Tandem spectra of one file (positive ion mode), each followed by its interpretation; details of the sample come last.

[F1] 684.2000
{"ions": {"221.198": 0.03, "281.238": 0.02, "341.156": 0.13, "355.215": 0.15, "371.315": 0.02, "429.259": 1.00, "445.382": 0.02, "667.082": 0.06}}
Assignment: Likely siloxane background ion. A better scan would help confirm this. It comes off at 12 s.

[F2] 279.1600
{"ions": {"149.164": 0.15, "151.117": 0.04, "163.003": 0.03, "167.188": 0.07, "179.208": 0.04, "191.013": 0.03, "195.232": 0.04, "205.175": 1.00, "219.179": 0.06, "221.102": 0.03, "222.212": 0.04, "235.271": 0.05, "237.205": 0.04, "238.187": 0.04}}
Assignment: Composition C16H23O4+; not identified further. A better scan would help confirm this. Much of the strong signal is not assigned to this ion. It comes off at 13 s.

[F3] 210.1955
{"ions": {"98.097": [0.07, "C6H12N+"], "113.107": [0.05, "C6H13N2+"], "124.086": [0.05, "C6H10N3+"], "138.127": [0.20, "C9H16N+"], "150.091": 0.08, "150.127": [0.05, "C10H16N+"], "152.119": [0.04, "C8H14N3+"], "153.138": [1.00, "C9H17N2+"], "164.070": 0.05, "164.106": 0.12, "164.144": 0.04, "164.957": 0.19, "167.993": 0.08, "179.877": 0.04, "192.101": 0.10, "192.148": 0.06, "193.086": 0.05, "193.169": [0.10, "C12H21N2+"], "210.197": [0.29, "precursor"]}}
Assignment: Likely formula C12H23N3 ([M+H]+, ion C12H24N3+). A better scan would help confirm this. It comes off at 14 s.

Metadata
Organism: Homo sapiens
Instrument: LTQ Orbitrap Velos
Preparation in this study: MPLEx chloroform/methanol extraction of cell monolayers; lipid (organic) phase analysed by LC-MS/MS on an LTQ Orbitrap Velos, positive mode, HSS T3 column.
Treatment: icMERS-CoV infection
Method: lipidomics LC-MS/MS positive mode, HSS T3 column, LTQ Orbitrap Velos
Material: primary human airway epithelial cells
Time: 12 h
Study: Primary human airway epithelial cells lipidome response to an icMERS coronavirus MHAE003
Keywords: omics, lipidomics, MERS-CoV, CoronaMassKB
